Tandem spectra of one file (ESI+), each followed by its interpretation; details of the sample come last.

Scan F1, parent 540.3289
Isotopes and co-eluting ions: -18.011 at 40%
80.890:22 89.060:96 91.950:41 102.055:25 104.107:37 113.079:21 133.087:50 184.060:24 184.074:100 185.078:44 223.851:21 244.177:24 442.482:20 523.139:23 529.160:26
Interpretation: C25H51NO9P+; most likely C25H50NO9P as [M+H]+. No structure assigned. Likely class: Glycerophospholipids. This scan alone may not settle the call. Elutes at 4.1 min. Collision energy 27.5.

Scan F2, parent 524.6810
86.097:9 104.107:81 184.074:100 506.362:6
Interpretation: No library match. No formula scored well. Small ions: 104.107 C5H14NO+, 86.097 C5H12N+. Commonly read as 104.107 (choline), though other structures fit. The spectrum may be mixed. Elutes at 4.1 min. Collision energy 27.5.

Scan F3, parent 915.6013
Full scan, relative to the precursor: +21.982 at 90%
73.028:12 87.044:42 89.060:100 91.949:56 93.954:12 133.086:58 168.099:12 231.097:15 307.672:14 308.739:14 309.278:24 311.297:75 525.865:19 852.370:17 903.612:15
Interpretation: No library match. No formula scored well. Small ions: 89.060 C4H9O2+, 87.044 C4H7O2+, 73.028 C3H5O2+. Commonly read as 89.060 (polyethylene glycol unit), though other structures fit. Elutes at 4.1 min. Collision energy 27.5.

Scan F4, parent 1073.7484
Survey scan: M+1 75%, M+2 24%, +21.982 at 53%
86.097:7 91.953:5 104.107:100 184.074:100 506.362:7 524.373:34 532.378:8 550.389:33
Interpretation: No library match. No formula scored well. Small ions: 104.107 C5H14NO+, 86.097 C5H12N+. Commonly read as 104.107 (choline), though other structures fit. Elutes at 4.1 min. Collision energy 27.5.

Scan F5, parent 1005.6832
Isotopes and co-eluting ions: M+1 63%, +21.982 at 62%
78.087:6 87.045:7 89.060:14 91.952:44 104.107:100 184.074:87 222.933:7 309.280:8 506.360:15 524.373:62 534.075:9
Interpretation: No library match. No formula scored well. Small ions: 104.107 C5H14NO+, 89.060 C4H9O2+, 87.045 C4H7O2+. Commonly read as 104.107 (choline), though other structures fit. Elutes at 4.1 min. Collision energy 27.5.

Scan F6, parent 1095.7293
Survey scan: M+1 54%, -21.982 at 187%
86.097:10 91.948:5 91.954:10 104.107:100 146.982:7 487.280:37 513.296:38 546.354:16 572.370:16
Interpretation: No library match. No formula scored well. Small ions: 104.107 C5H14NO+, 86.097 C5H12N+. Commonly read as 104.107 (choline), though other structures fit. Elutes at 4.1 min. Collision energy 27.5.

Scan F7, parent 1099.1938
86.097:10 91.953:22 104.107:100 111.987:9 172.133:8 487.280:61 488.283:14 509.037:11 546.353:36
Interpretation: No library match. No formula scored well. Small ions: 104.107 C5H14NO+, 86.097 C5H12N+. Commonly read as 104.107 (choline), though other structures fit. Elutes at 4.1 min. Collision energy 27.5.

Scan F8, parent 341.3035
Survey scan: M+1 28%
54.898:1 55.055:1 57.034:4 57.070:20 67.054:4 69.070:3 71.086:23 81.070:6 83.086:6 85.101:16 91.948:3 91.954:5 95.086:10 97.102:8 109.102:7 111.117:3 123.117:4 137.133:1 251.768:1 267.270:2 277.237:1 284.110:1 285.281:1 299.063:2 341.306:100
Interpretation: Tentative composition C21H41O3+. Elutes at 4.2 min. Collision energy 27.5.

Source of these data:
Organism: Mus musculus
MS platform: Thermo Q Exactive Orbitrap
Material: blood plasma
Treatment: dimethyl fumarate
Medium: high-fat diet
This injection: diet: HFD; sample source: Plasma
Study: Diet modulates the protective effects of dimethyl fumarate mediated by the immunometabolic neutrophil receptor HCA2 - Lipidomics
